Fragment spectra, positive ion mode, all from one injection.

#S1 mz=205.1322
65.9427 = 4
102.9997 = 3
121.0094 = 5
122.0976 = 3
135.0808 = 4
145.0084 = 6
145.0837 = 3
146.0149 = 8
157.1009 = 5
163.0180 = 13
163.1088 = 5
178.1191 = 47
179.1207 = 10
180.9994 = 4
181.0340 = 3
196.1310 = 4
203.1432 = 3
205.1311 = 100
Ion formula probably C10H18N2NaO+. This scan alone may not settle the call. Elutes at 4.2 min.

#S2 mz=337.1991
113.0697 = 1
138.0679 = 2
181.1059 = 1
208.1214 = 2
249.1463 = 1 C11H17N6O+
250.1524 = 1
275.1688 = 1
293.1733 = 18 C13H21N6O2+
294.1734 = 4
319.1898 = 1 C15H23N6O2+
335.1812 = 1
337.1996 = 100 C15H25N6O3+ precursor
[M+H]+ of C15H24N6O3, probably C1CN(c2nc(N3CCOCC3)nc(N3CCOCC3)n2)CCO1. Class: Triazines. Elutes at 4.4 min.
Ranked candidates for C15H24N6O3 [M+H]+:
  C1CN(c2nc(N3CCOCC3)nc(N3CCOCC3)n2)CCO1 (0.72)
  4-(3,5-dimorpholin-4-yl-1,2,4-triazin-6-yl)morpholine, C1CN(c2nnc(N3CCOCC3)c(N3CCOCC3)n2)CCO1 (0.04)
  not listed (0.24)

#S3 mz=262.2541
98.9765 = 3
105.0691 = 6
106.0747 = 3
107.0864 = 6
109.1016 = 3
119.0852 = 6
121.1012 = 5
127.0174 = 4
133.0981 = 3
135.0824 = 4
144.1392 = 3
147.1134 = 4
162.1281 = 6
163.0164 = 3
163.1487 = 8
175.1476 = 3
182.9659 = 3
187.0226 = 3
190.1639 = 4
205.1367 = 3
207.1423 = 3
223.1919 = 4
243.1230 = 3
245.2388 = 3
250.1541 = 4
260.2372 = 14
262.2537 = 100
Ion formula probably C18H32N+. Elutes at 4.8 min.

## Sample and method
Source: Tunicata
MS platform: Bruker Maxis qTOF
Preparation in this study: Tunicate extracts analysed on a Bruker Maxis qTOF mass spectrometer.
Run details: method: Bruker Maxis qTOF; material: tunicate extract; setting: South Africa marine collection
Dataset: South African Tunicate Collection
Repository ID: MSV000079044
